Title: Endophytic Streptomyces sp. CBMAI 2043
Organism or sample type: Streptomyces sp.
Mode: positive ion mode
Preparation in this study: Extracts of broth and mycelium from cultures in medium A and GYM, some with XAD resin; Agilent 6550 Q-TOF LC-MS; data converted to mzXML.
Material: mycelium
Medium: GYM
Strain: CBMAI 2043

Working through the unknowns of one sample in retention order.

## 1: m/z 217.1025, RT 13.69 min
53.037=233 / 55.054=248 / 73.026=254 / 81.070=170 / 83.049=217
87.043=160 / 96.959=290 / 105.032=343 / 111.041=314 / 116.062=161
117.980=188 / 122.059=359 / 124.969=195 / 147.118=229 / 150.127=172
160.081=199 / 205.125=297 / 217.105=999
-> Small ions: 81.070 C6H9+, 55.054 C4H7+.

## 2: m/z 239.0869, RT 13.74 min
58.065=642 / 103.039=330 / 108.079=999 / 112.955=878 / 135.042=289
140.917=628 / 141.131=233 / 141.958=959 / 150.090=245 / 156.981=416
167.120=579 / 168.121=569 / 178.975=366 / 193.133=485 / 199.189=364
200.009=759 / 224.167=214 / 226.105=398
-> Small ions: 103.039 C4H7O3+.

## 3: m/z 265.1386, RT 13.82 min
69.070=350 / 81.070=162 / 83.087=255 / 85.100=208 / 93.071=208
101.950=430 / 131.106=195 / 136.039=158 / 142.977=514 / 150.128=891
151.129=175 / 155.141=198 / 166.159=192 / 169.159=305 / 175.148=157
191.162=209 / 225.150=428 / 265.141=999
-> Small ions: 150.128 C10H16N+, 81.070 C6H9+, 69.070 C5H9+.

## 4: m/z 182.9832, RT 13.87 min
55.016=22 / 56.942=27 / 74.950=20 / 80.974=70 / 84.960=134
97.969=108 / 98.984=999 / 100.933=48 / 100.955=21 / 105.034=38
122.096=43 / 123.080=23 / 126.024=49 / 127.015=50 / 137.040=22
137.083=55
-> Reads as inorganic or metal-containing ion. (p = 0.80)

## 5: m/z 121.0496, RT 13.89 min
52.017=55 / 54.995=12 / 56.964=92 / 61.006=29 / 67.029=85 <C3H3N2+ loss of C2H2N2>
67.056=14 / 68.031=23 / 77.038=19 / 79.054=80 / 80.050=66
82.065=17 / 83.061=17 / 94.040=539 <C4H4N3+ loss of HCN> / 95.043=44 / 106.064=14
108.055=19 / 108.075=20 / 121.051=999 <precursor>
-> Likely formula C5H4N4 ([M+H]+, ion C5H5N4+). This scan alone may not settle the call. (p = 0.93).
Possible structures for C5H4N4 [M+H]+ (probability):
- Purine, c1ncc2nc[nH]c2n1: 34%
- 1H-pyrrolo[2,3-d]imidazol-5-imine, N=C1C=c2[nH]cnc2=N1: 5%
- 2-(1H-azirin-2-yl)-1,3,5-triazine, C1=C(c2ncncn2)N1: 4%
- 2,4,7,8-tetrazabicyclo[4.2.1]nona-1(8),2,4,6(9)-tetraene, C1=NC=Nc2cc1[nH]n2: 3%
- something else: 54%

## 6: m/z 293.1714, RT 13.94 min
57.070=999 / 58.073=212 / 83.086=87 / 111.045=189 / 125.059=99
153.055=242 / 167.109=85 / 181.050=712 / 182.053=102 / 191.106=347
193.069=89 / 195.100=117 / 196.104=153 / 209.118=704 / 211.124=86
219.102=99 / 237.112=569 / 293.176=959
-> Tentative formulas, best first: C17H25O4+ 0.53. Top candidate: [M+H]+ of C17H24O4. If C17H25O4+: peaks explained: 237.112 C13H17O4+, 219.102 C13H15O3+, 209.118 C12H17O3+, 191.106 C12H15O2+, 181.050 C9H9O4+, 153.055 C8H9O3+, 125.059 C7H9O2+, 111.045 C6H7O2+, 83.086 C6H11+, 57.070 C4H9+. Mass differences fit C4H8 to 237.112.

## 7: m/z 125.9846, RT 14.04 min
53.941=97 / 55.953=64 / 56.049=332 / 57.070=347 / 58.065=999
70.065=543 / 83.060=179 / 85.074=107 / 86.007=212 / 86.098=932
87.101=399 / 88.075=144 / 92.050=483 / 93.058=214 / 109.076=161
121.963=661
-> Unknown.

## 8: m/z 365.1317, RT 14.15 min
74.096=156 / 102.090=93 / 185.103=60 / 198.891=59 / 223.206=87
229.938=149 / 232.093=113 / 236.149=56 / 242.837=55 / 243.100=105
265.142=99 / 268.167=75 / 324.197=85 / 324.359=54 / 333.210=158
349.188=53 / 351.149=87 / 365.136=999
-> Small ions: 74.096 C4H12N+.

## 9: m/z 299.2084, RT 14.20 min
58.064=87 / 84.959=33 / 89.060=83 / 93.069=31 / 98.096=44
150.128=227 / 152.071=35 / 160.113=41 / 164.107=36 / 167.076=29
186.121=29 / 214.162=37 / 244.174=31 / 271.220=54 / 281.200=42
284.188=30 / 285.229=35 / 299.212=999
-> Mass differences fit H2O to 281.200. Small ions: 160.113 C11H14N+, 150.128 C10H16N+, 98.096 C6H12N+, 93.069 C7H9+, 89.060 C4H9O2+, 58.064 C3H8N+. Possible markers: 89.060 (polyethylene glycol unit).

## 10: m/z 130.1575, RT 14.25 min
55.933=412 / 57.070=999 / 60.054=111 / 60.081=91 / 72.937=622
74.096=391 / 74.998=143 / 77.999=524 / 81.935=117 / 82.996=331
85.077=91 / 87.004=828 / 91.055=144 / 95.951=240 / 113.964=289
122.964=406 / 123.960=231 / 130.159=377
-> Best ion formula, uncertain: C8H20N+. Much of the strong signal is not assigned to this ion.

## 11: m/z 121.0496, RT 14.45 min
50.000=40 / 52.017=38 / 55.054=13 / 56.964=68 / 60.987=16
61.007=54 / 65.037=12 / 67.029=172 <C3H3N2+ loss of C2H2N2> / 69.044=17 / 79.053=11
80.049=25 / 83.049=32 / 94.040=489 <C4H4N3+ loss of HCN> / 95.042=24 / 107.060=23
121.051=999 <precursor>
-> Tentatively Purine, c1ncc2nc[nH]c2n1 (C5H4N4, [M+H]+). (p = 0.70).
Possible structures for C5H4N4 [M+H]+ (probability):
- Purine, c1ncc2nc[nH]c2n1: 70%
- 2,4,7,8-tetrazabicyclo[4.2.1]nona-1(8),2,4,6(9)-tetraene, C1=NC=Nc2cc1[nH]n2: 3%
- something else: 27%

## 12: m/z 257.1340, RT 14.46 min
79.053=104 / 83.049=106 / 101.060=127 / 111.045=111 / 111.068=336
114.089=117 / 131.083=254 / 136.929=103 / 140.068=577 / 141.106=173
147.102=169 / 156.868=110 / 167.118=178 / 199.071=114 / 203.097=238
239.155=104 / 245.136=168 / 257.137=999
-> Small ions: 111.045 C6H7O2+.

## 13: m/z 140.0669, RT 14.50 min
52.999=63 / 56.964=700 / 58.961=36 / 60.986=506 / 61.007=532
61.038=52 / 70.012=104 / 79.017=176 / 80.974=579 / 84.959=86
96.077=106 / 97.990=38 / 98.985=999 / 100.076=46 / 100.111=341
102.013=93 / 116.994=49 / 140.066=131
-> Best ion formula, uncertain: C5H11NNaO2+. This spectrum alone may not be enough to confirm it. Much of the strong signal is not assigned to this ion.

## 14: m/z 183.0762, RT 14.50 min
56.941=62 / 70.064=61 / 79.053=27 / 80.973=60 <H2O3P+ loss of C6H14O> / 84.960=199
97.968=100 / 98.984=999 <H4O4P+ loss of C6H12> / 99.067=26 / 100.958=30 / 100.990=30
102.955=27 / 106.047=23 / 127.015=36 / 128.963=51 / 131.959=32
141.073=20
-> Tentatively Triethyl phosphate, CCOP(=O)(OCC)OCC (C6H15O4P, [M+H]+). This spectrum alone may not be enough to confirm it. (p = 0.53).
Possible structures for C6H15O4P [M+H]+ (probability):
- Triethyl phosphate, CCOP(=O)(OCC)OCC: 53%
- something else: 47%

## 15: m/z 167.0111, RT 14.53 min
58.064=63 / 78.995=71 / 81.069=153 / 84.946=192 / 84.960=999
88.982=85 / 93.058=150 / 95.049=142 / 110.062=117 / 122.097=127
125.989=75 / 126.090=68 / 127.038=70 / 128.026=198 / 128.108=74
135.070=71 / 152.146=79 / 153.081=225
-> No confident match or formula.

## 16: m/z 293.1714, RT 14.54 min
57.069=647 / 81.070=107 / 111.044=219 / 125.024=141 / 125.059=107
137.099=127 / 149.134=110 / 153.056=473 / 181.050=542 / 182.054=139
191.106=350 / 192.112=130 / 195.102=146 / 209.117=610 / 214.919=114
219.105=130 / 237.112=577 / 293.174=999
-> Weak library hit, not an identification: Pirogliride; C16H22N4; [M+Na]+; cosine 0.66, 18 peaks. Tentative formulas, best first: C17H25O4+ 0.89. Top candidate: [M+H]+ of C17H24O4. If C17H25O4+: assigned ions: 237.112 C13H17O4+, 209.117 C12H17O3+, 195.102 C11H15O3+, 191.106 C12H15O2+, 181.050 C9H9O4+, 153.056 C8H9O3+, 125.059 C7H9O2+, 125.024 C6H5O3+, 111.044 C6H7O2+, 81.070 C6H9+, 57.069 C4H9+. Mass differences fit C4H8 to 237.112.

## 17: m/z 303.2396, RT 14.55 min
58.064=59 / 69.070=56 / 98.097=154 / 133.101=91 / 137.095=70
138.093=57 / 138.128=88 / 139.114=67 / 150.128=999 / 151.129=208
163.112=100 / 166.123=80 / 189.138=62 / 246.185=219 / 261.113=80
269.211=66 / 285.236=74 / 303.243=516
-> Tentative formulas, best first: C19H31N2O+ 0.34. Small ions: 166.123 C10H16NO+, 150.128 C10H16N+, 138.128 C9H16N+, 98.097 C6H12N+, 69.070 C5H9+, 58.064 C3H8N+.

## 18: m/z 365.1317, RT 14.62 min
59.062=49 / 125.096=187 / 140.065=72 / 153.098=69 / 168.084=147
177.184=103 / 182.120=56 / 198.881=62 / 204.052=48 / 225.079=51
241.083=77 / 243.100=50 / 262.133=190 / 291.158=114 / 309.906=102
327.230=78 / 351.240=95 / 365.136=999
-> Best ion formula, uncertain: C20H22NaO5+. This scan alone may not settle the call.

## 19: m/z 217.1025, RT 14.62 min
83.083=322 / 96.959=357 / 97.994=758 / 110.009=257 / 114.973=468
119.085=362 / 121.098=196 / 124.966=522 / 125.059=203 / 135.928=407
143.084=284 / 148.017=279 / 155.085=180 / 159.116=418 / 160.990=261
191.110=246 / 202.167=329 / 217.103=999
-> Small ions: 155.085 C12H11+, 119.085 C9H11+.

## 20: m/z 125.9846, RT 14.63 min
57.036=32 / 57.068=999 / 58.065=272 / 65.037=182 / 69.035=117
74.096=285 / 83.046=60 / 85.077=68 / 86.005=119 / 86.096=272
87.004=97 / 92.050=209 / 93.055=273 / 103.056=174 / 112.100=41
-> Not annotated.

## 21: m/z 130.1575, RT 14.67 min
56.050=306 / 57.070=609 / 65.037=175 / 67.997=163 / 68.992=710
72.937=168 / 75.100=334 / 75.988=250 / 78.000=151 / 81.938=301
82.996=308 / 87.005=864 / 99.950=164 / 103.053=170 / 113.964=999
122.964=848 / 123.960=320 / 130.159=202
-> Best ion formula, uncertain: C8H20N+. This scan alone may not settle the call. Much of the strong signal is not assigned to this ion.

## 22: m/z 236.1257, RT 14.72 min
57.070=841 <C4H9+ loss of C9H9NO3> / 81.070=339 <C6H9+ loss of C7H9NO3> / 83.049=622 <C5H7O+ loss of C8H11NO2> / 96.044=348 <C5H6NO+ loss of C8H12O2> / 110.060=892 <C6H8NO+ loss of C7H10O2>
111.045=474 <C6H7O2+ loss of C7H11NO> / 111.079=385 / 124.077=325 <C7H10NO+ loss of C6H8O2> / 136.041=238 / 137.026=270
138.055=244 <C7H8NO2+ loss of C6H10O> / 152.071=502 <C8H10NO2+ loss of C5H8O> / 153.056=637 <C8H9O3+ loss of C5H9N> / 156.067=345 / 163.041=238
180.065=999 <C9H10NO3+ loss of C4H8> / 181.051=235 / 195.102=273 <C11H15O3+ loss of C2H3N>
-> Likely formula C13H17NO3 ([M+H]+, ion C13H18NO3+). (p = 0.90)

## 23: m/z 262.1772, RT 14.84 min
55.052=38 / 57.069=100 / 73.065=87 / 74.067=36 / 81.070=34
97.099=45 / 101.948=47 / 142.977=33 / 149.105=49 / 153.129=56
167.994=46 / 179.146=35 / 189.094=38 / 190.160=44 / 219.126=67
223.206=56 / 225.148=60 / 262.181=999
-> Best ion formula, uncertain: C16H24NO2+.

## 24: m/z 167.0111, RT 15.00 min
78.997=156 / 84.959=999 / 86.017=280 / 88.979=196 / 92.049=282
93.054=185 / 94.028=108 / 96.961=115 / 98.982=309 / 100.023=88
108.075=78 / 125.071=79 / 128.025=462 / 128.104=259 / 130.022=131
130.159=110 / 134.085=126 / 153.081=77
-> Small ions: 92.049 C6H6N+.

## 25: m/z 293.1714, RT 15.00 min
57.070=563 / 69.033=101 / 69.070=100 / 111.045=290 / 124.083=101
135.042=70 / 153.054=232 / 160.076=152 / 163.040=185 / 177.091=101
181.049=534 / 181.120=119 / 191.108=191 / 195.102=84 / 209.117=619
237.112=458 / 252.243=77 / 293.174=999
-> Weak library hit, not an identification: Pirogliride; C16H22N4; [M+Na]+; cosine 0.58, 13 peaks. Mass differences fit C4H8 to 237.112. Small ions: 69.070 C5H9+, 57.070 C4H9+.
